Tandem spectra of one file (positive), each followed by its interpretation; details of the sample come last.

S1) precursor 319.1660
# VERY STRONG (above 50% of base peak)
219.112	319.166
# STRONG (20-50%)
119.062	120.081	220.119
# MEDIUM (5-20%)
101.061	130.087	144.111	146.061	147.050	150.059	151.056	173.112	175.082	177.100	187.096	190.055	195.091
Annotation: Low-mass fragments fit 120.081 C8H10N+. Often a marker: 120.081 (phenylalanine immonium); isomers are possible. Retention time: 2.9 min.

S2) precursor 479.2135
# VERY STRONG (above 50% of base peak)
479.212 [C20H32N4NaO8+ (precursor)]
# STRONG (20-50%)
279.133
# MEDIUM (5-20%)
110.071 [C5H8N3+]	129.104	136.076 [C8H10NO+]	173.127 [C8H17N2O2+]	187.107	197.098	197.123 [C5H17N4O4+]	207.122	213.122	219.102 [C13H15O3+]	230.083	250.112	331.133 [C13H24NaO8+]	332.142	405.173	461.195
Annotation: Best ion formula, uncertain: C20H32N4NaO8+. Another ion of the same compound would help confirm this. Retention time: 2.9 min.

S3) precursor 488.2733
# VERY STRONG (above 50% of base peak)
227.086	245.098
# STRONG (20-50%)
143.119
# MEDIUM (5-20%)
110.070 [C5H8N3+]	129.102 [C6H13N2O+]	132.103	146.059 [C9H8NO+]	169.062	171.114 [C8H15N2O2+]	189.122 [C8H17N2O3+]	201.124 [C9H17N2O3+]	215.142 [C15H19O+]	228.087	243.137 [C16H19O2+]	246.098	254.152	300.156 [C13H22N3O5+]	318.165 [C13H24N3O6+]
Annotation: Ion C21H38N5O8+, likely [M+H]+ of C21H37N5O8; structure open. A better scan would help confirm this. Retention time: 3.0 min.

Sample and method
Listed for the study as a whole: Homo sapiens, Rattus norvegicus
Acquired on: maXis
Preparation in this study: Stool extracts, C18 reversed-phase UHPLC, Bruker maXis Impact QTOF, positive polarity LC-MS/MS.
Material: stool
Method: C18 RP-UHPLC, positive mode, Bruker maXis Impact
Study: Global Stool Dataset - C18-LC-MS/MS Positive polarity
